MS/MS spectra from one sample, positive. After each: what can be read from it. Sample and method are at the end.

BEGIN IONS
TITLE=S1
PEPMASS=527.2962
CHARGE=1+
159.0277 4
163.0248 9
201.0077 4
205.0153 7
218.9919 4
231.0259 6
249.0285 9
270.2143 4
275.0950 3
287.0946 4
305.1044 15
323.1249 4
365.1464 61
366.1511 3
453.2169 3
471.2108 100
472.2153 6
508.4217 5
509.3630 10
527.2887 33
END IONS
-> Ion formula probably C31H43O7+. A better scan would help confirm this. Much of the strong signal is not assigned to this ion. Retention time: 27.8 min.

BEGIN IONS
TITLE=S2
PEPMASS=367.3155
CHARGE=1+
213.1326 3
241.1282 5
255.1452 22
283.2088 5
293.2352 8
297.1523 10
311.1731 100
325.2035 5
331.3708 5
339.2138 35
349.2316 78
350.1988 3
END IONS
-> Ion formula probably C21H44NaO3+. This ion alone may not settle the call. Much of the strong signal is not assigned to this ion. Retention time: 28.9 min.

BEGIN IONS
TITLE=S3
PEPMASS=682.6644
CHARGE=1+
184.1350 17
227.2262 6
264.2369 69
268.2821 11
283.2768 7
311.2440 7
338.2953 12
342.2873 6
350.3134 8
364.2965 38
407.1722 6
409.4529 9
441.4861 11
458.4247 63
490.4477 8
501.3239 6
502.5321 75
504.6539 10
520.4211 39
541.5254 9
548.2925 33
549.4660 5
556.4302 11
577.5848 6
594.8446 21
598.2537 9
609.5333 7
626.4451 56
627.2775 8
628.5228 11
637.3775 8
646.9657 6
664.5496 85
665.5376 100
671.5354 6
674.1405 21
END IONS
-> Ion formula probably C43H88NO4+. Much of the strong signal is not assigned to this ion. Retention time: 28.9 min.

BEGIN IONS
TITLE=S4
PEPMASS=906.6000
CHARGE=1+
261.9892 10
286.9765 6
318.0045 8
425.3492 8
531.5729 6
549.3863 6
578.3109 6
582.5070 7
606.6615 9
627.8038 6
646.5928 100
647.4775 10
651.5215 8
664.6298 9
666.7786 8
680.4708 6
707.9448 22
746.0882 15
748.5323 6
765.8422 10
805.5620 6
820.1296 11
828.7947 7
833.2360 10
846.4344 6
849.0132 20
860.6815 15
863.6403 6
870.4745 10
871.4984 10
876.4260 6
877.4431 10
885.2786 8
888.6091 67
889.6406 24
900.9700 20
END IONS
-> Ion formula probably C47H89NO13P+. Much of the strong signal is not assigned to this ion. Retention time: 32.7 min.

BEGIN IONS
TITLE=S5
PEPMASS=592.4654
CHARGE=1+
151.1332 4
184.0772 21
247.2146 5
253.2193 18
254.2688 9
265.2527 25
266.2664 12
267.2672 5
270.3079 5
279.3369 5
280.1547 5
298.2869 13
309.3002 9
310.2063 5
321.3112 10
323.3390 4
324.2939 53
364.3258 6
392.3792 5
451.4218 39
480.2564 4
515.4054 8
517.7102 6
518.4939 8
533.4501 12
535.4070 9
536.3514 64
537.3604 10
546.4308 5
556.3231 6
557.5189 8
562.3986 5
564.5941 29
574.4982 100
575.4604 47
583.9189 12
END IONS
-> Composition C32H67NO6P+; not identified further. A better scan would help confirm this. Retention time: 32.9 min.

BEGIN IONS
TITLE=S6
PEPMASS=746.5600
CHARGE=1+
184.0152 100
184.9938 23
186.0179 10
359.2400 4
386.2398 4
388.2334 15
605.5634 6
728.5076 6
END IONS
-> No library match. Candidate ion formulas, none certain: C41H81NO8P+ (score 0.20, explains 87%). Retention time: 35.6 min.

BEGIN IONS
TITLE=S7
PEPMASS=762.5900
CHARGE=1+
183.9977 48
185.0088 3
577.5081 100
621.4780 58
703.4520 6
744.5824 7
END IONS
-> Ion formula probably C42H85NO8P+. A better scan would help confirm this. Retention time: 36.5 min.

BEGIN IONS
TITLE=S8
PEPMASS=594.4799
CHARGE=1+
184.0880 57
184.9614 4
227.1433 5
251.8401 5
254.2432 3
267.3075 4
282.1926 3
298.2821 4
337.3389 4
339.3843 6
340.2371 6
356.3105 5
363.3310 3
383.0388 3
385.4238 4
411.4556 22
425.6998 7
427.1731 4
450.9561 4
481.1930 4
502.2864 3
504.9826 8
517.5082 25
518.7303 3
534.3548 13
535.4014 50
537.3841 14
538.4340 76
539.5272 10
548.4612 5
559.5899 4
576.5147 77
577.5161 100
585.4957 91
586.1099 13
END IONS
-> Ion formula probably C32H69NO6P+. A better scan would help confirm this. Retention time: 37.3 min.

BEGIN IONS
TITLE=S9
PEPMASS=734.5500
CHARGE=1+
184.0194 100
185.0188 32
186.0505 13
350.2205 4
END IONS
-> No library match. Candidate ion formulas, none certain: C41H77NNaO8+ (score 0.15, explains 100%). Retention time: 39.1 min.

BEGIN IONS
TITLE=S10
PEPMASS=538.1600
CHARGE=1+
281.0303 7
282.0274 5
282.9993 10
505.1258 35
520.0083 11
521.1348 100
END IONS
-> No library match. Candidate ion formulas, none certain: C35H24NO5+ (score 0.31, explains 89%); C21H27F3N3O10+ (score 0.15, explains 89%); C27H28N3O7S+ (score 0.15, explains 89%). Precursor loses NH3 to 521.1348. Retention time: 41.1 min.

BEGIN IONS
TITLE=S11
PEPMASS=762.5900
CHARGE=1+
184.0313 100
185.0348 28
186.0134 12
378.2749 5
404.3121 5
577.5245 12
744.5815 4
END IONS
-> Ion formula probably C42H85NO8P+. A better scan would help confirm this. Retention time: 42.3 min.

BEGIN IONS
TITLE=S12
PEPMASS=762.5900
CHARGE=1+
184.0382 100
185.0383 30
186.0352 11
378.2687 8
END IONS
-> A weak lead: PC 34:0, C42H84NO8P, [M+H]+. A better scan would help confirm this. Retention time: 45.4 min.
Peak assignments: m/z 184.0382 C11H6NO2+

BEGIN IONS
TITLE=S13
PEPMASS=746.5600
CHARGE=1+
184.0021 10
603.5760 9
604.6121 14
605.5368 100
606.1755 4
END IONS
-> Ion formula probably C41H81NO8P+. Retention time: 45.4 min.

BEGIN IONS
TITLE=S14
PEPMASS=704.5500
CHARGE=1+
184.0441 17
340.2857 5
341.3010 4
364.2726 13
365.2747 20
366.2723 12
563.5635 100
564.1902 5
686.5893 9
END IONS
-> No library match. Candidate ion formulas, none certain: C39H79NO7P+ (score 0.23, explains 80%). Retention time: 49.3 min.

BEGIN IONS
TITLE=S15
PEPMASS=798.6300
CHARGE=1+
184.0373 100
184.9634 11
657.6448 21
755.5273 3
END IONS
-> Ion formula probably C46H89NO7P+. A better scan would help confirm this. Retention time: 50.4 min.
Peak assignments: m/z 184.0373 C11H6NO2+

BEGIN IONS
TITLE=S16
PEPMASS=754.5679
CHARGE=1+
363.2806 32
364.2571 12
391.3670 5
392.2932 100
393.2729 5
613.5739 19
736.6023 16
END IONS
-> Ion formula probably C43H81NO7P+. Retention time: 51.0 min.
Peak assignments: m/z 393.2729 C20H42O5P+ | m/z 392.2932 C27H38NO+ | m/z 364.2571 C18H39NO4P+

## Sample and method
Species: Homo sapiens
Acquired on: LTQ Orbitrap Velos
Preparation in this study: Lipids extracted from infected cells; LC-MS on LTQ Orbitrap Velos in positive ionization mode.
This injection: material: cells; dose: MOI 5; time: 72 h post-infection; method: lipidomics, positive ionization, LTQ Orbitrap Velos; strain: 2B4; treatment: mock infection
Data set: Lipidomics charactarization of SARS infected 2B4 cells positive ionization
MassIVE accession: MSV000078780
